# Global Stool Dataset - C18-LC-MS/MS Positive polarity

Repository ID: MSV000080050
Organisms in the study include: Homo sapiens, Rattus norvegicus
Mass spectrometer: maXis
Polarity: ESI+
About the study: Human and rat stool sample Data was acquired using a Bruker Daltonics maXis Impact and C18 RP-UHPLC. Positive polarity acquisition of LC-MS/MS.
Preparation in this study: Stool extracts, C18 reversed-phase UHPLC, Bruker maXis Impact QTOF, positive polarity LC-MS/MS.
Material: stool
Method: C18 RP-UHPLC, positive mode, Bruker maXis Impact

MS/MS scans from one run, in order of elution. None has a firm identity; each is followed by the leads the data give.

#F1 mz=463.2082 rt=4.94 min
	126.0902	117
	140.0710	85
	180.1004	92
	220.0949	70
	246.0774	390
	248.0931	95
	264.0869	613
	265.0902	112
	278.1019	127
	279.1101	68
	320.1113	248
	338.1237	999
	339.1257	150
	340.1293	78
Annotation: No confident formula. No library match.

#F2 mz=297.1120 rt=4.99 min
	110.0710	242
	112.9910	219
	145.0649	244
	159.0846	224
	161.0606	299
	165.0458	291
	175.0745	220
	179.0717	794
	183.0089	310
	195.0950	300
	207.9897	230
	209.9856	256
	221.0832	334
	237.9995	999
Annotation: The ion is C18H17O4+. This ion alone may not settle the call. Some main peaks are unassigned, so the spectrum may be mixed.

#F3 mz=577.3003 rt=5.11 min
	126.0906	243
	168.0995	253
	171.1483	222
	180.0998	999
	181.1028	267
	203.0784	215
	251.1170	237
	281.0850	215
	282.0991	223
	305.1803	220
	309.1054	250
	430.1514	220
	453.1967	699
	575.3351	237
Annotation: No confident formula. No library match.

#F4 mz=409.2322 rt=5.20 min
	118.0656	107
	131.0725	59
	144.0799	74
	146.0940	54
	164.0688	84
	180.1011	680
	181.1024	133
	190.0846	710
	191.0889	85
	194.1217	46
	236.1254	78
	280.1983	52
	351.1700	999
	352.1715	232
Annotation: Tentative formulas, best first: C21H33N2O6+, score 0.15. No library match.

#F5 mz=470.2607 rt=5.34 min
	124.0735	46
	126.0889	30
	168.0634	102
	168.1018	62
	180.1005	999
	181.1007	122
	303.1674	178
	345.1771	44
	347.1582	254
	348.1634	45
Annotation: Ion formula probably C26H36N3O5+.
Annotated peaks: 124.0735 C7H10NO+ | 168.0634 C8H10NO3+ | 168.1018 C9H14NO2+ | 181.1007 C14H13+ | 303.1674 C17H23N2O3+ | 345.1771 C19H25N2O4+ | 347.1582 C18H23N2O5+

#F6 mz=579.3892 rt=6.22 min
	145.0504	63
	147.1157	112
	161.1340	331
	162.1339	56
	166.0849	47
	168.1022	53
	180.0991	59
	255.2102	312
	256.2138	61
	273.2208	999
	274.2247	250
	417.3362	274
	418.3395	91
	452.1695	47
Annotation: Tentatively Timosaponin a1, CC1CCC2(OC1)OC1CC3C4CCC5CC(OC6OC(CO)C(O)C(O)C6O)CCC5(C)C4CCC3(C)C1C2C or a related isomer (C33H54O8, [M+H]+).
Candidates, with the chance of each: Timosaponin a1, CC1CCC2(OC1)OC1CC3C4CCC5CC(OC6OC(CO)C(O)C(O)C6O)CCC5(C)C4CCC3(C)C1C2C as [M+H]+ (0.10) | Asparagoside B, CC(CCC1(O)OC2CC3C4CCC5CC(O)CCC5(C)C4CCC3(C)C2C1C)COC1OC(CO)C(O)C(O)C1O as [M+H-H2O]+ (0.07) | something else (0.83)
Annotated peaks: 145.0504 C6H9O4+ | 147.1157 C11H15+ | 255.2102 C19H27+ | 273.2208 C19H29O+ | 417.3362 C27H45O3+

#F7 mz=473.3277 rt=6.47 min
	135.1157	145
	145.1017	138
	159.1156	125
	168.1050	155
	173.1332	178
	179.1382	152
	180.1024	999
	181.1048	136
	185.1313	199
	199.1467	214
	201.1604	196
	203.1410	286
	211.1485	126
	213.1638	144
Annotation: Ion formula probably C29H45O5+. This ion alone may not settle the call. Some main peaks are unassigned, so the spectrum may be mixed.

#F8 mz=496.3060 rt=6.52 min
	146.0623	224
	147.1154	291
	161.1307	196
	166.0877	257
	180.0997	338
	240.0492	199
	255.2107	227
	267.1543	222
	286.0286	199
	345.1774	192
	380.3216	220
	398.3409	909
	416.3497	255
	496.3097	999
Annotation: Ion formula probably C27H46NO5S+.
Annotated peaks: 146.0623 C6H12NOS+ | 147.1154 C11H15+ | 161.1307 C12H17+ | 166.0877 C6H16NO2S+ | 240.0492 C14H10NOS+ | 398.3409 C27H44NO+ (loss of H2O4S) | 416.3497 C27H46NO2+ (loss of SO3) | 496.3097 C27H46NO5S+ (precursor)
